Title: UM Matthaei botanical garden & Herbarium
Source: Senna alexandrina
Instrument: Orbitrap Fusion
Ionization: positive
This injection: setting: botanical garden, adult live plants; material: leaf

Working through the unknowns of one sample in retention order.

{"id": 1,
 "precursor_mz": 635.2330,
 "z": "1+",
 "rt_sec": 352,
 "data": {"283.0602": [9, "C16H11O5+"], "297.0744": 9, "299.0544": [21, "C16H11O6+"], "321.0747": [6, "C19H13O5+"], "337.0696": [28, "C19H13O6+"], "363.0853": 100, "381.0959": [99, "C21H17O7+"], "399.1073": [35, "C21H19O8+"], "437.1575": 29}}
Call: Likely formula C31H38O14 ([M+H]+, ion C31H39O14+).

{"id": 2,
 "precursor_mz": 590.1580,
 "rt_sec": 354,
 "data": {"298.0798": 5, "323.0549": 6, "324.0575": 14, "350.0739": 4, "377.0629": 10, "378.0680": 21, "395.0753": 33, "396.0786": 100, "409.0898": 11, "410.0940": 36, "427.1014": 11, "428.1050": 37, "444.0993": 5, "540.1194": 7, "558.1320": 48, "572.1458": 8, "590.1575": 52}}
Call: Mass differences fit CH4O to 558.1320, C6H10O5 to 428.1050, C6H12O6 to 410.0940.

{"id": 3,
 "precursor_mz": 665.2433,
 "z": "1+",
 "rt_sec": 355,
 "data": {"313.0698": 8, "327.0853": [11, "C18H15O6+"], "329.0646": [23, "C17H13O7+"], "351.0852": [7, "C20H15O6+"], "367.0801": [23, "C20H15O7+"], "393.0956": 100, "411.1061": [80, "C22H19O8+"], "429.1169": [32, "C22H21O9+"], "467.1689": [24, "C26H27O8+"]}}
Call: Likely formula C32H40O15 ([M+H]+, ion C32H41O15+).

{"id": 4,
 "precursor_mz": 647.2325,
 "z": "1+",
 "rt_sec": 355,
 "data": {"313.0699": 9, "327.0846": 9, "329.0647": [90, "C17H13O7+"], "337.0695": [8, "C19H13O6+"], "341.1017": [5, "C19H17O6+"], "351.0852": [24, "C20H15O6+"], "355.0807": [8, "C19H15O7+"], "365.1009": [9, "C21H17O6+"], "367.0781": 4, "393.0957": [56, "C22H17O7+"], "411.1064": [91, "C22H19O8+"], "423.1433": [11, "C24H23O7+"], "467.1691": [100, "C26H27O8+"]}}
Call: Likely formula C32H38O14 ([M+H]+, ion C32H39O14+). Class: Flavonoids.

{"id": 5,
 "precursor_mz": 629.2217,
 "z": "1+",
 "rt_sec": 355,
 "data": {"313.0698": 5, "327.0850": [5, "C18H15O6+"], "351.0853": [16, "C20H15O6+"], "365.1013": [5, "C21H17O6+"], "393.0957": [37, "C22H17O7+"], "411.1062": [71, "C22H19O8+"], "467.1690": [100, "C26H27O8+"]}}
Call: Likely formula C32H36O13 ([M+H]+, ion C32H37O13+).

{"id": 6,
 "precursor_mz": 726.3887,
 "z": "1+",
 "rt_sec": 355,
 "data": {"161.1328": [4, "C12H17+"], "246.0565": 4, "275.1995": [26, "C18H27O2+"], "293.2108": [8, "C18H29O3+"], "349.2365": [62, "C21H33O4+"], "367.2469": [100, "C21H35O5+"], "483.9448": 4, "529.3032": [6, "C27H45O10+"], "584.6279": 4, "676.2996": 4}}
Call: Best ion formula, uncertain: C33H60NO16+.

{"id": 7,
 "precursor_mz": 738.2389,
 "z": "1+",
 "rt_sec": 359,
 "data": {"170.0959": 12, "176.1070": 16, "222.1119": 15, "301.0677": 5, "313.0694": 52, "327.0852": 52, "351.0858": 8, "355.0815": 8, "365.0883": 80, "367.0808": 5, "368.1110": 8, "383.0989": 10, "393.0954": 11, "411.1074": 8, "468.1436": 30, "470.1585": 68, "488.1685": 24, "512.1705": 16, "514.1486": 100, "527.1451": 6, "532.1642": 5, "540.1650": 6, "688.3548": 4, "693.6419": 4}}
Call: Tentative formulas, best first: C37H40NO15+ (98% of fragment height). By mass alone: 170.0959 C12H12N+.

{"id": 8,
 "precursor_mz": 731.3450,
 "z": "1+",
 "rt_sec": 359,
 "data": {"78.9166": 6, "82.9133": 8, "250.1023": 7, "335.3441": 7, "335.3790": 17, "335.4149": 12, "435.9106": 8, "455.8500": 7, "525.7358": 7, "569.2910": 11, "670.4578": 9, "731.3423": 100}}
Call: Best ion formula, uncertain: C33H56NaO16+. This ion alone may not settle the call.

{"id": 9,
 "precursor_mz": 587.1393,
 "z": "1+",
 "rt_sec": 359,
 "data": {"83.0495": [7, "C5H7O+"], "85.0287": [9, "C4H5O2+"], "111.0441": [6, "C6H7O2+"], "313.0698": 13, "339.0492": [10, "C18H11O7+"], "341.0646": [100, "C18H13O7+"], "369.0594": [4, "C19H13O8+"]}}
Call: Best ion formula, uncertain: C28H27O14+.

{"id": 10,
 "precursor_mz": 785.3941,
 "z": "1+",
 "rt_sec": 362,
 "data": {"61.0289": [4, "C2H5O2+"], "85.0286": [17, "C4H5O2+"], "91.0392": [15, "C3H7O3+"], "97.0287": [7, "C5H5O2+"], "107.0304": 5, "107.0852": [5, "C8H11+"], "127.0388": [10, "C6H7O3+"], "131.0852": [4, "C10H11+"], "136.0618": 4, "145.0493": [5, "C6H9O4+"], "163.0599": [4, "C6H11O5+"], "223.1482": [6, "C17H19+"], "323.2331": 6, "333.2221": [13, "C24H29O+"], "341.2464": [8, "C23H33O2+"], "351.2313": [41, "C24H31O2+"], "369.2413": [31, "C24H33O3+"], "387.2523": [16, "C24H35O4+"], "425.2679": [11, "C27H37O4+"], "433.2964": [5, "C26H41O5+"], "443.2785": [100, "C27H39O5+"], "461.2885": [60, "C27H41O6+"], "747.5488": 5, "759.3569": 5}}
Call: Best ion formula, uncertain: C39H61O16+. Class: Steroids and steroid derivatives.

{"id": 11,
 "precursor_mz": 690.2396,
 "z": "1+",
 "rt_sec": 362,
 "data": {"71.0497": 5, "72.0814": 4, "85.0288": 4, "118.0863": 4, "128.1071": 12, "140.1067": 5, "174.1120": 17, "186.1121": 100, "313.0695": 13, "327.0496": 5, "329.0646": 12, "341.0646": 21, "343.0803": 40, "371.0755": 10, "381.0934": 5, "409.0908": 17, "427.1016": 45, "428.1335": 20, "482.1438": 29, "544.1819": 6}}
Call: Tentative formulas, best first: C33H40NO15+ (97% of fragment height). If C33H40NO15+: fragment formulas: 544.1819 C27H30NO11+, 482.1438 C25H24NO9+, 428.1335 C22H22NO8+, 427.1016 C22H19O9+, 409.0908 C22H17O8+, 371.0755 C19H15O8+, 343.0803 C18H15O7+, 341.0646 C18H13O7+, 329.0646 C17H13O7+, 327.0496 C17H11O7+, 186.1121 C9H16NO3+, 174.1120 C8H16NO3+, 85.0288 C4H5O2+, 71.0497 C4H7O+.

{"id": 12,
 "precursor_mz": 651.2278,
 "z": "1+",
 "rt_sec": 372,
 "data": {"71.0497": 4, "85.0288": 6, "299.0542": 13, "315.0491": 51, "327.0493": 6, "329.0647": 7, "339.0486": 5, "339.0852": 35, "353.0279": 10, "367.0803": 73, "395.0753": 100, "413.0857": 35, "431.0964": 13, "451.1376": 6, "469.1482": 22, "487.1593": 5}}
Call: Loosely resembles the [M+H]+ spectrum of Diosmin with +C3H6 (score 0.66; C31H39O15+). Tentative formulas, best first: C35H41O8P2+ (100% of fragment height). By mass alone: 85.0288 C4H5O2+.

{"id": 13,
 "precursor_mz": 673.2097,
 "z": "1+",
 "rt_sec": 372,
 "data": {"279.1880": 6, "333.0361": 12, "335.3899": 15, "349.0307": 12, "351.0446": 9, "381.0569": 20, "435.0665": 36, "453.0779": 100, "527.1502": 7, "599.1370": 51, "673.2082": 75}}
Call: Tentative formulas, best first: C28H37N2O17+ (86% of fragment height). If C28H37N2O17+: main product ions: 599.1370 C24H27N2O16+, 527.1502 C22H27N2O13+, 453.0779 C18H17N2O12+, 435.0665 C18H15N2O11+, 381.0569 C15H13N2O10+, 349.0307 C14H9N2O9+, 333.0361 C14H9N2O8+.

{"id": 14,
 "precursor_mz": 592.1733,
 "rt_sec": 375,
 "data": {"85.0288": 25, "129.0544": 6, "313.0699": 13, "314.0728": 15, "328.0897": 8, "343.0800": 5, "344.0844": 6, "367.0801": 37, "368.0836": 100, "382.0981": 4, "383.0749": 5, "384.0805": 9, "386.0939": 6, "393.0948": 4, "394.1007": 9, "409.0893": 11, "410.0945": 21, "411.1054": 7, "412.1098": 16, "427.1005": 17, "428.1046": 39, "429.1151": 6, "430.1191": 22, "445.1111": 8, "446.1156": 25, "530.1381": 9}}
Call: Composition C28H31O14+; not identified further. The selected precursor is its M+1 isotope peak.

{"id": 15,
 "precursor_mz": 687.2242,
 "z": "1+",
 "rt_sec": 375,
 "data": {"197.0944": [4, "C12H14NaO+"], "199.0936": [40, "C8H16NaO4+"], "203.0524": [9, "C6H12NaO6+"], "333.8280": 4, "335.0512": 8, "347.0552": [4, "C20H11O6+"], "349.0671": [82, "C18H14NaO6+"], "365.0624": [65, "C18H14NaO7+"], "389.0618": [39, "C20H14NaO7+"], "423.0689": [10, "C20H16NaO9+"], "433.0884": [10, "C22H18NaO8+"], "451.0991": [30, "C22H20NaO9+"], "463.1373": [17, "C24H24NaO8+"], "467.0938": [27, "C22H20NaO10+"], "507.1620": [11, "C26H28NaO9+"], "511.1201": [53, "C24H24NaO11+"], "525.1701": 10, "541.1702": 7, "551.1160": 11, "569.1218": 5, "606.0154": 5, "613.1512": [46, "C28H30NaO14+ (loss of C4H10O)"], "625.1888": [34, "C30H34NaO13+ (loss of C2H6O2)"], "643.8874": 5, "669.2132": [25, "C32H38NaO14+ (loss of H2O)"], "687.2244": [100, "C32H40NaO15+ (precursor)"]}}
Call: Likely formula C32H40O15 ([M+Na]+, ion C32H40NaO15+). A better scan would help confirm this.

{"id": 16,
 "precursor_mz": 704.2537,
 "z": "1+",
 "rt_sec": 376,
 "data": {"86.0968": [4, "C5H12N+"], "132.1018": [6, "C6H14NO2+"], "142.1224": [11, "C8H16NO+"], "154.1223": [4, "C9H16NO+"], "188.1278": [18, "C9H18NO3+"], "200.1277": [100, "C10H18NO3+"], "313.0698": 15, "327.0494": [4, "C17H11O7+"], "329.0648": [12, "C17H13O7+"], "341.0649": [18, "C18H13O7+"], "343.0804": [29, "C18H15O7+"], "371.0754": [9, "C19H15O8+"], "381.0941": 4, "409.0908": [15, "C22H17O8+"], "427.1014": [41, "C22H19O9+"], "442.1486": [31, "C23H24NO8+"], "496.1591": [30, "C26H26NO9+"], "558.1960": [5, "C28H32NO11+"]}}
Call: Likely formula C34H41NO15 ([M+H]+, ion C34H42NO15+).

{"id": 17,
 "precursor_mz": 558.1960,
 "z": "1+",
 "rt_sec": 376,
 "data": {"86.0967": [8, "C5H12N+"], "132.1018": [8, "C6H14NO2+"], "142.1224": [21, "C8H16NO+"], "154.1225": [10, "C9H16NO+"], "188.1278": [20, "C9H18NO3+"], "200.1278": [100, "C10H18NO3+"], "313.0700": 25, "327.0490": 5, "329.0651": 13, "341.0648": 21, "343.0805": 29, "371.0750": 9, "381.0922": 5, "409.0909": [18, "C20H18NaO8+"], "427.1018": [21, "C20H20NaO9+"], "442.1491": 24, "496.1590": 26}}
Call: Best ion formula, uncertain: C26H33NNaO11+. This ion alone may not settle the call.

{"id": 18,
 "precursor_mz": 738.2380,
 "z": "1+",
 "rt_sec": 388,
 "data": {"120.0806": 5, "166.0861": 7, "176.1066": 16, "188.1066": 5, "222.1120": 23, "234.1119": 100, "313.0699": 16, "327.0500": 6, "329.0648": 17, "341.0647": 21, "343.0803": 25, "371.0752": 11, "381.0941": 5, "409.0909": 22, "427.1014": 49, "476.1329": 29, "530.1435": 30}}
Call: Tentative formulas, best first: C37H40NO15+ (97% of fragment height).

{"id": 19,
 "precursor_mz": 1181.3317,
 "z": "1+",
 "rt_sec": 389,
 "data": {"301.0698": [5, "C16H13O6+"], "313.0699": 38, "327.0844": 5, "329.0648": [53, "C17H13O7+"], "337.0693": [23, "C19H13O6+"], "341.0629": 4, "351.0874": [4, "C20H15O6+"], "365.0645": [15, "C20H13O7+"], "367.0802": [10, "C20H15O7+"], "381.0955": [8, "C21H17O7+"], "391.0798": [7, "C22H15O7+"], "393.0959": [52, "C22H17O7+"], "395.1110": [4, "C22H19O7+"], "409.0907": [100, "C22H17O8+"], "411.1064": [38, "C22H19O8+"], "425.0870": [4, "C22H17O9+"], "427.1011": [20, "C22H19O9+"], "429.1171": [5, "C22H21O9+"], "491.1289": [4, "C34H19O4+"], "509.1422": [5, "C27H25O10+"], "519.1260": 11, "527.1525": 4, "793.1790": 5, "801.1789": [8, "C26H41O28+"], "819.1907": [25, "C44H35O16+"], "837.1983": [12, "C33H41O25+"], "855.2145": [6, "C44H39O18+"]}}
Call: Best ion formula, uncertain: C56H61O28+.
